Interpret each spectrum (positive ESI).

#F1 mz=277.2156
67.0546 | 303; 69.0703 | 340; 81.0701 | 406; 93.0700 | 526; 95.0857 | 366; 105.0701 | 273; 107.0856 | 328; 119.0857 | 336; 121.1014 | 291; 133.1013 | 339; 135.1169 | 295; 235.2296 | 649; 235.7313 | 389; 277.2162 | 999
Composition C18H29O2+; not identified further. Estimated probability 1.00. Retention time: 4.9 min.
Assigned peaks: 67.0546: C5H7+; 69.0703: C5H9+; 81.0701: C6H9+ loss of C12H20O2; 93.0700: C7H9+ loss of C11H20O2; 95.0857: C7H11+ loss of C11H18O2; 105.0701: C8H9+ loss of C10H20O2; 107.0856: C8H11+ loss of C10H18O2; 119.0857: C9H11+ loss of C9H18O2; 135.1169: C10H15+ loss of C8H14O2; 277.2162: C18H29O2+ (precursor)

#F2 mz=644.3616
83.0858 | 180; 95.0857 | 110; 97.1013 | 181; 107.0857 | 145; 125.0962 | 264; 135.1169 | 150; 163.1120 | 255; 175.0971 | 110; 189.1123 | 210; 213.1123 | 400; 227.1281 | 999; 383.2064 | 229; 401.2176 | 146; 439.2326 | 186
Low-mass fragments fit 163.1120 C11H15O+, 135.1169 C10H15+, 107.0857 C8H11+, 97.1013 C7H13+, 95.0857 C7H11+, 83.0858 C6H11+. Candidate ion formulas, none certain: C32H54NO12+, score 0.15. Retention time: 4.9 min.

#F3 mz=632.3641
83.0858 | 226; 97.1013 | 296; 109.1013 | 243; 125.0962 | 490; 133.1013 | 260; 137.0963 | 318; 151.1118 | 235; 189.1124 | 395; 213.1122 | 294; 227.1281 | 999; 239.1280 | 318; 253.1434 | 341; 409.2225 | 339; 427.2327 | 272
Candidate ion formulas, none certain: C31H54NO12+, score 0.57. Assuming C31H54NO12+: fragments: 427.2327 C22H35O8+, 409.2225 C22H33O7+, 253.1434 C14H21O4+, 239.1280 C13H19O4+, 227.1281 C12H19O4+, 213.1122 C11H17O4+, 189.1124 C9H17O4+, 151.1118 C10H15O+, 137.0963 C9H13O+, 109.1013 C8H13+, 97.1013 C7H13+, 83.0858 C6H11+. Retention time: 4.9 min.

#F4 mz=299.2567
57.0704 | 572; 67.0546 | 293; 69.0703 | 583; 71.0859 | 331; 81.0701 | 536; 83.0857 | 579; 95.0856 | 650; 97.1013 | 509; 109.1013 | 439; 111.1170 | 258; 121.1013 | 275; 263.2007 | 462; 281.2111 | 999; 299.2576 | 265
Ion C18H35O3+, likely [M+H]+ of C18H34O3; structure open. Estimated probability 0.76. Retention time: 4.9 min.
Assigned peaks: 57.0704: C4H9+; 67.0546: C5H7+; 69.0703: C5H9+; 71.0859: C5H11+; 81.0701: C6H9+; 83.0857: C6H11+; 95.0856: C7H11+; 97.1013: C7H13+; 109.1013: C8H13+ loss of C10H22O3; 111.1170: C8H15+ loss of C10H20O3; 299.2576: C18H35O3+ (precursor)

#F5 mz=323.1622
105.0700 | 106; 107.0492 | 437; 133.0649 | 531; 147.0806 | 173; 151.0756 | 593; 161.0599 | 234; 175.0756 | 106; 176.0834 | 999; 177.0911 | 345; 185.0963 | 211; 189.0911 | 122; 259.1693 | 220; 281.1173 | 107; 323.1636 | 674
Low-mass fragments fit 107.0492 C7H7O+, 105.0700 C8H9+. Candidate ion formulas, none certain: C19H24NaO3+, score 0.15. Retention time: 4.9 min.

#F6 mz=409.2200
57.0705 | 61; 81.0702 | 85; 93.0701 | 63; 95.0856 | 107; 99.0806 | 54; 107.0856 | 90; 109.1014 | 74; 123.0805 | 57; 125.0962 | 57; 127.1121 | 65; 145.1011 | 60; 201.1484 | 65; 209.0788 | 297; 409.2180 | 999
Ion formula probably C20H34NaO7+. This ion alone may not settle the call. Estimated probability 0.69. Retention time: 4.9 min.
Assigned peaks: 57.0705: C4H9+; 81.0702: C6H9+; 93.0701: C7H9+; 95.0856: C7H11+; 99.0806: C6H11O+; 107.0856: C8H11+; 109.1014: C8H13+; 127.1121: C8H15O+; 145.1011: C11H13+; 201.1484: C11H21O3+; 209.0788: C9H14NaO4+; 409.2180: C20H34NaO7+ (precursor)

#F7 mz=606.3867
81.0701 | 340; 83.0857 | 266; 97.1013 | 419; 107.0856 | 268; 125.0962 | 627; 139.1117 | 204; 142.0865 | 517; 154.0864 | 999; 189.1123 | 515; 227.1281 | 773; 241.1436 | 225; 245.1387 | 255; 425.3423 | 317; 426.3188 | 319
Ion formula probably C30H56NO11+. A better scan would help confirm this. Estimated probability 0.79. Retention time: 4.9 min.
Assigned peaks: 81.0701: C6H9+; 83.0857: C6H11+; 97.1013: C7H13+; 107.0856: C8H11+; 139.1117: C9H15O+; 154.0864: C8H12NO2+; 189.1123: C9H17O4+; 227.1281: C12H19O4+; 241.1436: C13H21O4+; 245.1387: C12H21O5+; 425.3423: C29H45O2+ loss of CH11NO9

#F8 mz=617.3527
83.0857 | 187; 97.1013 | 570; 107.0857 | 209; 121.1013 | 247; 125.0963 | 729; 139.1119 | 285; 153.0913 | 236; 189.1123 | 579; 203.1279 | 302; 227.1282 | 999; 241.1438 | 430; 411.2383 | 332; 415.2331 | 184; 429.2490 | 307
Ion formula probably C31H53O12+. Retention time: 4.9 min.
Assigned peaks: 83.0857: C6H11+; 97.1013: C7H13+; 107.0857: C8H11+; 139.1119: C9H15O+; 153.0913: C9H13O2+; 189.1123: C9H17O4+; 203.1279: C10H19O4+; 227.1282: C12H19O4+; 241.1438: C13H21O4+; 411.2383: C22H35O7+; 415.2331: C21H35O8+; 429.2490: C22H37O8+ loss of C9H16O4

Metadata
Organism or sample type: Homo sapiens
MS platform: Q Exactive
Clinical group: healthy
Extract: ethanol-water (9:1)
Method: C18 positive ESI, Q Exactive
Material: anal region
Data set: Amerindians UrbanizationGradient
Accession: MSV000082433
